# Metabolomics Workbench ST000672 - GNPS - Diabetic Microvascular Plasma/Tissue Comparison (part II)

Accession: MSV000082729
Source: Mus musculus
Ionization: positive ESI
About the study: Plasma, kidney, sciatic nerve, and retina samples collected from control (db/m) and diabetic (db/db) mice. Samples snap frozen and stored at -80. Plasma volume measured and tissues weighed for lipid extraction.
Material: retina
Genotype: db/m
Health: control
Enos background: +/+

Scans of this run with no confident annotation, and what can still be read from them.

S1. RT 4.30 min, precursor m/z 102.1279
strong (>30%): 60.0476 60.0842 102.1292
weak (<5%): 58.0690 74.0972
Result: Best ion formula, uncertain: C6H16N+.

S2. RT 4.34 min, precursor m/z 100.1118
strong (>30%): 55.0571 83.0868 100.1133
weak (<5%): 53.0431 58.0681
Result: Ion formula C6H14N+; adduct and structure open. This scan alone may not settle the call.

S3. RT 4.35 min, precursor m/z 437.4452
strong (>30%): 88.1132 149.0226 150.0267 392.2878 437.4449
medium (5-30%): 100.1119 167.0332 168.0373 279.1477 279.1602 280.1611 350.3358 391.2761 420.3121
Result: Best ion formula, uncertain: C28H57N2O+. This scan alone may not settle the call.

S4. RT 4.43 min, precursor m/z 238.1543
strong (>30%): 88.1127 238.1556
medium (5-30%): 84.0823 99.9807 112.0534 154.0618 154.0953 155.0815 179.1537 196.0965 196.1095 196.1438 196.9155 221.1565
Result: Mass differences fit C2H2O to 196.1438. Fragments with one fitting formula: 88.1127 C5H14N+.

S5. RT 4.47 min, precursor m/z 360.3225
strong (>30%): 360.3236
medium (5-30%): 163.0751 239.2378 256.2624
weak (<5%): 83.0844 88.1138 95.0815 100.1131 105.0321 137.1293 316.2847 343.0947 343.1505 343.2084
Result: Ion formula C22H43NNaO+; adduct and structure open. Another ion of the same compound would help confirm this.

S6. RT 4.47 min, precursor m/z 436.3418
strong (>30%): 149.0220 391.2852 [C24H39O4+ loss of C2H7N] 436.3415 [precursor]
medium (5-30%): 167.0344 [C8H7O4+] 279.1589 [C16H23O4+] 376.2884
weak (<5%): 57.0751 71.0859 88.1128 113.1310 261.1509 348.2563 419.3115 419.3281
Result: C26H46NO4+; most likely C26H42O4 as [M+NH4]+. No structure assigned. Class: Benzene and substituted derivatives. This scan alone may not settle the call.
Possible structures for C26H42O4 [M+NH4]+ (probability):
  Diisononyl phthalate, CC(C)CCCCCCOC(=O)c1ccccc1C(=O)OCCCCCCC(C)C, p=0.30
  Dinonyl phthalate, CCCCCCCCCOC(=O)c1ccccc1C(=O)OCCCCCCCCC, p=0.15
  Octyl decyl phthalate, CCCCCCCCCCOC(=O)c1ccccc1C(=O)OCCCCCCCC, p=0.11
  bis(3,5,5-trimethylhexyl) benzene-1,4-dicarboxylate, CC(CCOC(=O)c1ccc(C(=O)OCCC(C)CC(C)(C)C)cc1)CC(C)(C)C, p=0.04
  bis(3,5,5-trimethylhexyl) benzene-1,3-dicarboxylate, CC(CCOC(=O)c1cccc(C(=O)OCCC(C)CC(C)(C)C)c1)CC(C)(C)C, p=0.04
  other, p=0.36

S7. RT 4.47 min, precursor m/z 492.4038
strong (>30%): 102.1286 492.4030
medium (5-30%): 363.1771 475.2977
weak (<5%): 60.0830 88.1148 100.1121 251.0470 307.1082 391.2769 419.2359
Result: Fragments with one fitting formula: 102.1286 C6H16N+. Formula candidates: C30H54NO4+ (39% of fragment height).

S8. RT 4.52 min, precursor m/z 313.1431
strong (>30%): 91.0547 [C7H7+] 149.0238 [C8H5O3+] 313.1424 [precursor]
medium (5-30%): 205.0856 [C12H13O3+] 296.2014
weak (<5%): 88.1126 239.0636
Result: [M+H]+ of C19H20O4; probably Benzyl butyl phthalate, CCCCOC(=O)c1ccccc1C(=O)OCc1ccccc1 or a near isomer. Class: Benzene and substituted derivatives.
Possible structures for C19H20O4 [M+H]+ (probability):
  Benzyl butyl phthalate, CCCCOC(=O)c1ccccc1C(=O)OCc1ccccc1, p=0.45
  other, p=0.55

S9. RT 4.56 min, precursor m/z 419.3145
strong (>30%): 149.0239 [C8H5O3+] 419.3156 [precursor]
medium (5-30%): 57.0722 71.0886 85.1013 [C6H13+] 127.1485 [C9H19+] 275.1672 293.1748 [C17H25O4+]
weak (<5%): 121.0309 167.0330 377.2130 402.3371
Result: Best ion formula, uncertain: C26H43O4+. This scan alone may not settle the call.

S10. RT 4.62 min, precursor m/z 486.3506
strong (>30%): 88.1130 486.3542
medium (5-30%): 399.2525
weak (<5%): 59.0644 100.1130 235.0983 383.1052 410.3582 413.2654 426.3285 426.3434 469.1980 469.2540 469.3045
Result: Fragments with one fitting formula: 100.1130 C6H14N+, 88.1130 C5H14N+.

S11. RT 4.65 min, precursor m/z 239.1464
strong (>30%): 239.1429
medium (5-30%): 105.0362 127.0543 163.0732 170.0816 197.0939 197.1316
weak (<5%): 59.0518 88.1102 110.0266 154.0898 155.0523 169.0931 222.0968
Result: Unassigned.

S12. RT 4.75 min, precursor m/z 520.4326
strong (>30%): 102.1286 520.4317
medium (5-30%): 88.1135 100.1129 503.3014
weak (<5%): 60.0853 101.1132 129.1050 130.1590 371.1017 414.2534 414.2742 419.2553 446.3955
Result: Fragments with one fitting formula: 130.1590 C8H20N+, 102.1286 C6H16N+, 100.1129 C6H14N+. Formula candidates: C32H58NO4+ (37% of fragment height).

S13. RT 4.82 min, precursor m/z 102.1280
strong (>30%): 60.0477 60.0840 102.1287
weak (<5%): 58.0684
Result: Best ion formula, uncertain: C6H16N+.

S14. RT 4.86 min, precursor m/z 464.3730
strong (>30%): 74.0975 [C4H12N+] 464.3749 [precursor]
medium (5-30%): 419.3195 447.3946
weak (<5%): 71.0875 88.1124 [C5H14N+] 102.1318 149.0218 171.1327 343.0333 423.3261 423.3786 429.0822 447.1165
Result: Best ion formula, uncertain: C28H50NO4+. This scan alone may not settle the call.

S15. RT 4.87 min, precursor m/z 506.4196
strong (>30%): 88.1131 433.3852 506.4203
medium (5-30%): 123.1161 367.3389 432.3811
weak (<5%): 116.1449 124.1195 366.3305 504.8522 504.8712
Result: Fragments with one fitting formula: 123.1161 C9H15+, 88.1131 C5H14N+.
